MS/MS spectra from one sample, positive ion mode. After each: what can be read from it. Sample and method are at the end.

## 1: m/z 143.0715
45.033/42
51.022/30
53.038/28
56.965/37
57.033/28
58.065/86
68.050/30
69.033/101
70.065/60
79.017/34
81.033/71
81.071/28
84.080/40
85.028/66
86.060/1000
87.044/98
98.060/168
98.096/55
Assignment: Best ion formula, uncertain: C7H11O3+. Some main peaks are unassigned, so the spectrum may be mixed. Eluted at 1.1 min.

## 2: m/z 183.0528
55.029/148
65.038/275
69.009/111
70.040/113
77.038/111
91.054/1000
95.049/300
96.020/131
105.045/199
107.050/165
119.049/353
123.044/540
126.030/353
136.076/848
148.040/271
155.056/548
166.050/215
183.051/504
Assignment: Ion C6H7N4O3+, likely [M+H]+ of C6H6N4O3; structure open. Eluted at 1.1 min.

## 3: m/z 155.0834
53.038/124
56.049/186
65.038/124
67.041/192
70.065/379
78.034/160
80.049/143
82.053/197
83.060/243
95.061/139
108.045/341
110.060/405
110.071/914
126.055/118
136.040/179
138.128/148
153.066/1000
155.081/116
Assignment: Composition C7H11N2O2+; not identified further. Estimated probability 0.92. Eluted at 1.1 min.
Peak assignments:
53.038 C4H5+
56.049 C3H6N+ (loss of C4H5NO2)
65.038 C5H5+ (loss of C2H6N2O2)
70.065 C4H8N+ (loss of C3H3NO2)
78.034 C5H4N+ (loss of C2H7NO2)
80.049 C5H6N+ (loss of C2H5NO2)
83.060 C4H7N2+ (loss of C3H4O2)
95.061 C5H7N2+ (loss of C2H4O2)
108.045 C6H6NO+ (loss of CH5NO)
110.060 C6H8NO+ (loss of CH3NO)
126.055 C6H8NO2+ (loss of CH3N)
155.081 C7H11N2O2+ precursor

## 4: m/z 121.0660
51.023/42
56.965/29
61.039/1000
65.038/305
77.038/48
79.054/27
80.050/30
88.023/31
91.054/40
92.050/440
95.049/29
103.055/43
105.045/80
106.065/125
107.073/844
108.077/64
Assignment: Possibly a dimer of the ion at 61.039. Eluted at 1.1 min.

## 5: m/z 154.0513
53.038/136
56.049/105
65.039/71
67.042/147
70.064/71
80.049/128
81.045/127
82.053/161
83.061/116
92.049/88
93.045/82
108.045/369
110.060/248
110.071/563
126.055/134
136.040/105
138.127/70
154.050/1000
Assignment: Ion C7H8NO3+, likely [M+H]+ of C7H7NO3; structure open. Class: Pyridines and derivatives. Estimated probability 0.95. Eluted at 1.2 min.
Peak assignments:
53.038 C4H5+
56.049 C3H6N+ (loss of C4H2O3)
65.039 C5H5+ (loss of C2H3NO3)
70.064 C4H8N+ (loss of C3O3)
80.049 C5H6N+ (loss of C2H2O3)
92.049 C6H6N+ (loss of CH2O3)
108.045 C6H6NO+ (loss of CH2O2)
110.060 C6H8NO+ (loss of CO2)
126.055 C6H8NO2+ (loss of CO)
136.040 C7H6NO2+ (loss of H2O)
154.050 C7H8NO3+ precursor

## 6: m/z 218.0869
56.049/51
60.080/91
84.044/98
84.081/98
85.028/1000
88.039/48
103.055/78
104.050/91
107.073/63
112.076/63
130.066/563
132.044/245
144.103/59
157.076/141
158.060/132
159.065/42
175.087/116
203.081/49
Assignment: Formula candidates: C9H16NO3S+, score 0.18. Eluted at 1.2 min.

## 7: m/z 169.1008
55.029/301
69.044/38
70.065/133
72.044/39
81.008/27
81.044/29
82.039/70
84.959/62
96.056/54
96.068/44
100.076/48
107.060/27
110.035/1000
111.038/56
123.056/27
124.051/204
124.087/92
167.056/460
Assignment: Unassigned. Eluted at 1.3 min.

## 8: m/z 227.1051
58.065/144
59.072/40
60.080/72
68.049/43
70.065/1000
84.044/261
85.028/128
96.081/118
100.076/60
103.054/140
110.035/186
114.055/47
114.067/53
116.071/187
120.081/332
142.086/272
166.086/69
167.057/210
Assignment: Ion C10H15N2O4+, likely [M+H]+ of C10H14N2O4; structure open. Estimated probability 0.80. Eluted at 1.4 min.
Peak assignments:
58.065 C3H8N+
60.080 C3H10N+
68.049 C4H6N+
70.065 C4H8N+
84.044 C4H6NO+
85.028 C4H5O2+
96.081 C6H10N+
100.076 C5H10NO+
103.054 C8H7+
114.055 C5H8NO2+
116.071 C5H10NO2+
120.081 C8H10N+
142.086 C7H12NO2+ (loss of C3H3NO2)
166.086 C9H12NO2+ (loss of CH3NO2)

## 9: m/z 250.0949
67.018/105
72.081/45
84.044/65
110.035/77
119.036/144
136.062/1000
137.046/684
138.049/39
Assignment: Ion C10H12N5O3+, likely [M+H]+ of C10H11N5O3; structure open. Estimated probability 0.85. Eluted at 1.5 min.
Possible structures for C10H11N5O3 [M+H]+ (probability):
Nc1ncnc2c1ncn2C1OC(CO)C2OC21, p=0.11
Nc1ncnc2c1ncn2C1C=C(O)C(CO)O1 (in silico), p=0.07
Nc1ncnc2c1ncn2C1OC(CO)=CC1O, p=0.06
2-(6-aminopurin-9-yl)-5-methylideneoxolane-3,4-diol, C=C1OC(n2cnc3c(N)ncnc32)C(O)C1O, p=0.03
not listed, p=0.73
Peak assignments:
67.018 C4H3O+
84.044 C4H6NO+
110.035 C4H4N3O+
119.036 C5H3N4+
136.062 C5H6N5+
137.046 C5H5N4O+

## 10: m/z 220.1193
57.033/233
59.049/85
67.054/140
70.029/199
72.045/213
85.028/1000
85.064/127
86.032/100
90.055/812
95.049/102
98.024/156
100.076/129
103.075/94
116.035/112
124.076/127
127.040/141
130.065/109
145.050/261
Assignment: [M+H]+ of C9H17NO5; best candidate, uncertain: pantothenic acid, CC(C)(CO)C(O)C(=O)NCCC(=O)O. Estimated probability 0.61. Eluted at 1.6 min.
Possible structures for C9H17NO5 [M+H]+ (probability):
pantothenic acid, CC(C)(CO)C(O)C(=O)NCCC(=O)O, p=0.61
CC(C)(CO)C(O)C(=O)OCCC(N)=O, p=0.09
3-[(2,4-dihydroxy-4-methylpentanoyl)amino]propanoic acid, CC(C)(O)CC(O)C(=O)NCCC(=O)O, p=0.05
3-[(3,5-dihydroxy-3-methylpentanoyl)amino]propanoic acid, CC(O)(CCO)CC(=O)NCCC(=O)O, p=0.04
not listed, p=0.21
Peak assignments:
57.033 C3H5O+
59.049 C3H7O+
67.054 C5H7+
70.029 C3H4NO+
72.045 C3H6NO+
85.028 C4H5O2+
85.064 C5H9O+
90.055 C3H8NO2+
95.049 C6H7O+
98.024 C4H4NO2+
100.076 C5H10NO+
103.075 C5H11O2+
116.035 C4H6NO3+
124.076 C7H10NO+ (loss of C2H8O4)
127.040 C6H7O3+ (loss of C3H11NO2)
130.065 C9H8N+ (loss of H10O5)
145.050 C6H9O4+ (loss of C3H9NO)

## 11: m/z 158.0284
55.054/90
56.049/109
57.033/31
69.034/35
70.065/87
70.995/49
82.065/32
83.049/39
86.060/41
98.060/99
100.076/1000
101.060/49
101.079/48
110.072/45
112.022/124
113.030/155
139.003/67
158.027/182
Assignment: Neutral losses: CH2O2 to 112.022. Low-mass fragments fit 70.065 C4H8N+, 56.049 C3H6N+, 55.054 C4H7+. Eluted at 1.6 min.

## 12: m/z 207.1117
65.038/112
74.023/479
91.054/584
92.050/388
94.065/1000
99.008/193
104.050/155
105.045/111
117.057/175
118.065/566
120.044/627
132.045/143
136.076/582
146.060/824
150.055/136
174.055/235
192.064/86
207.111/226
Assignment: Low-mass fragments fit 118.065 C8H8N+, 104.050 C7H6N+, 94.065 C6H8N+, 92.050 C6H6N+, 74.023 C2H4NO2+. Eluted at 1.8 min.

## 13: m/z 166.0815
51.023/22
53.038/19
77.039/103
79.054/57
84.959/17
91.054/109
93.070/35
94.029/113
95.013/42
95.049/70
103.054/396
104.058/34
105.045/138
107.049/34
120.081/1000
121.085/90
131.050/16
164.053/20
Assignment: Low-mass fragments fit 91.054 C7H7+. Eluted at 1.9 min.

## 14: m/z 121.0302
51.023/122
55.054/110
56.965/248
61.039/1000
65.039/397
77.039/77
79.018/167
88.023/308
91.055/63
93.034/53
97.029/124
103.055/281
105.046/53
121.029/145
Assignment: Neutral losses: C2H2O to 79.018. Low-mass fragments fit 79.018 C5H3O+, 77.039 C6H5+, 65.039 C5H5+, 55.054 C4H7+. Eluted at 1.9 min.

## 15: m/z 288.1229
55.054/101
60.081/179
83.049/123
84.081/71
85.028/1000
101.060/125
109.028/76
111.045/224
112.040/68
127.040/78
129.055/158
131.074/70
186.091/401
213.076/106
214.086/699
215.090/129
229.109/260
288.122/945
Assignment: Formula candidates: C16H18NO4+, score 0.63. Top candidate: [M+H]+ of C16H17NO4. If C16H18NO4+: assigned ions: 214.086 C13H12NO2+, 186.091 C12H12NO+, 129.055 C6H9O3+, 127.040 C6H7O3+, 112.040 C5H6NO2+, 111.045 C6H7O2+, 109.028 C6H5O2+, 101.060 C5H9O2+, 85.028 C4H5O2+, 84.081 C5H10N+, 83.049 C5H7O+, 60.081 C3H10N+, 55.054 C4H7+. Eluted at 2.0 min.

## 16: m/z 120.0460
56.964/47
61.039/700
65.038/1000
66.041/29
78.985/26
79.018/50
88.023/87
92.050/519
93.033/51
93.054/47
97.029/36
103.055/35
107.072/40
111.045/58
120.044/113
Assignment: Best ion formula, uncertain: C7H6NO+. May be an in-source fragment. Estimated probability 0.77. Eluted at 2.0 min.
Peak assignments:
65.038 C5H5+ (loss of C2HNO)
79.018 C5H3O+ (loss of C2H3N)
92.050 C6H6N+ (loss of CO)
93.033 C6H5O+ (loss of HCN)
120.044 C7H6NO+ precursor

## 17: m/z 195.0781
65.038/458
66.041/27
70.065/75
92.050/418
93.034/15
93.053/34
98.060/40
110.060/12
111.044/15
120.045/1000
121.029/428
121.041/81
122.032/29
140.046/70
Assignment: Likely 4-Aminohippuric acid, Nc1ccc(C(=O)NCC(=O)O)cc1 (C9H10N2O3, [M+H]+). Class: Benzene and substituted derivatives. Estimated probability 0.80. Eluted at 2.0 min.
Possible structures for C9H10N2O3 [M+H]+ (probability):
4-Aminohippuric acid, Nc1ccc(C(=O)NCC(=O)O)cc1, p=0.80
not listed, p=0.20
Peak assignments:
65.038 C5H5+
70.065 C4H8N+
92.050 C6H6N+ (piece *c1ccc(N)cc1)
98.060 C5H8NO+ (loss of C4H3NO2)
120.045 C7H6NO+ (piece *C(=O)c1ccc(N)cc1)
121.029 C7H5O2+ (loss of C2H6N2O)
121.041 C6H5N2O+ (loss of C3H6O2)

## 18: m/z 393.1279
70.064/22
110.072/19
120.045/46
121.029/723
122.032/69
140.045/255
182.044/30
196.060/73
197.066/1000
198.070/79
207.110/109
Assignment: Possibly a dimer of the ion at 197.066. Formula candidates: C13H21N4O10+, score 0.16. Eluted at 2.1 min.

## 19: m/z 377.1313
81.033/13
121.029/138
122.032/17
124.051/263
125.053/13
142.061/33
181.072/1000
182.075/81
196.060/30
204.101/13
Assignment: Formula candidates: C19H19F2N2O4+, score 0.46; C17H21N4O4S+, score 0.10. Eluted at 2.3 min.

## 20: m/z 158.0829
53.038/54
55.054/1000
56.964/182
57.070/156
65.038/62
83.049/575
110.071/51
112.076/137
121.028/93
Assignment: Ion C7H12NO3+, likely [M+H]+ of C7H11NO3; structure open. Estimated probability 0.84. Eluted at 2.4 min.
Peak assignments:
53.038 C4H5+
55.054 C4H7+
57.070 C4H9+
65.038 C5H5+ (loss of C2H7NO3)
83.049 C5H7O+ (loss of C2H5NO2)
112.076 C6H10NO+ (loss of CH2O2)

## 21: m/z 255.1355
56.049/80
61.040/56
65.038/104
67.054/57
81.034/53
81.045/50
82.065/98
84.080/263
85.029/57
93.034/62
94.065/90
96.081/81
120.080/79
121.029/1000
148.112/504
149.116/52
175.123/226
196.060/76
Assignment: Best ion formula, uncertain: C12H19N2O4+. Estimated probability 0.78. Eluted at 2.4 min.
Peak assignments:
56.049 C3H6N+
65.038 C5H5+
67.054 C5H7+
81.034 C5H5O+
81.045 C4H5N2+
82.065 C5H8N+
84.080 C5H10N+
85.029 C4H5O2+
93.034 C6H5O+
94.065 C6H8N+
96.081 C6H10N+
120.080 C8H10N+
121.029 C7H5O2+
148.112 C10H14N+
175.123 C11H15N2+ (loss of CH4O4)
196.060 C9H10NO4+ (loss of C3H9N)

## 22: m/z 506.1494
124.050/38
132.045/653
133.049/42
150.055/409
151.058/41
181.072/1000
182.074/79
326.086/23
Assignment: Best ion formula, uncertain: C21H24N5O10+. Estimated probability 0.61. Eluted at 2.5 min.
Possible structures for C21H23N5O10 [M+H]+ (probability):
Cn1c(=O)c2c(ncn2CNc2ccccc2C(=O)OC2OC(C(=O)O)C(O)C(O)C2O)n(C)c1=O (in silico), p=0.16
not listed, p=0.84
Peak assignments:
132.045 C8H6NO+
150.055 C8H8NO2+

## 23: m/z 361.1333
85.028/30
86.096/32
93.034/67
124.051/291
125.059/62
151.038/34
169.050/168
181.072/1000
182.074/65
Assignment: Possibly a dimer of the ion at 181.072. Formula candidates: C17H21N4O3S+, score 0.37; C16H25O7S+, score 0.13; C19H22ClN2O3+, score 0.08. Eluted at 2.5 min.

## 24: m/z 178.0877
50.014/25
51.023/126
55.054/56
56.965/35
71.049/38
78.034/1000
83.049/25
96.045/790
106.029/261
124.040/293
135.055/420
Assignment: Ion C10H12NO2+, likely [M+H]+ of C10H11NO2; structure open. Estimated probability 0.83. Eluted at 2.8 min.
Possible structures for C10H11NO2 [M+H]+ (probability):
cyclobutyl pyridine-2-carboxylate, O=C(OC1CCC1)c1ccccn1, p=0.25
cyclopropylmethyl pyridine-2-carboxylate, O=C(OCC1CC1)c1ccccn1, p=0.13
3,3-dimethyl-2H-pyrano[2,3-b]pyridin-4-one, CC1(C)COc2ncccc2C1=O, p=0.04
not listed, p=0.58
Peak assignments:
51.023 C4H3+
55.054 C4H7+
78.034 C5H4N+
96.045 C5H6NO+ (loss of C5H6O)
106.029 C6H4NO+ (loss of C4H8O)
124.040 C6H6NO2+ (loss of C4H6)

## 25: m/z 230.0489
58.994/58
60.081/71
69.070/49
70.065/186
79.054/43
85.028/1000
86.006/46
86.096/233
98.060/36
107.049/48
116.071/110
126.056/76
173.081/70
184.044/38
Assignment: Best ion formula, uncertain: C9H12NO4S+. This spectrum alone may not be enough to confirm it. Estimated probability 0.68. Eluted at 2.8 min.
Peak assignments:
58.994 C2H3S+
69.070 C5H9+
70.065 C4H8N+
79.054 C6H7+
85.028 C4H5O2+
86.006 C3H4NS+
107.049 C7H7O+
116.071 C5H10NO2+
126.056 C6H8NO2+

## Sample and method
Organism: Homo sapiens
MS platform: impact II
Dose: High concentration
Material: urine
Method: reversed-phase, positive mode
Study: MetaboLights MTBLS1572 - GNPS Comparison of Full-Scan, Data-Dependent, and Data-Independent Acquisition Modes in Liquid Chromatography-Mass Spectrometry Based Untargeted Metabolomics.
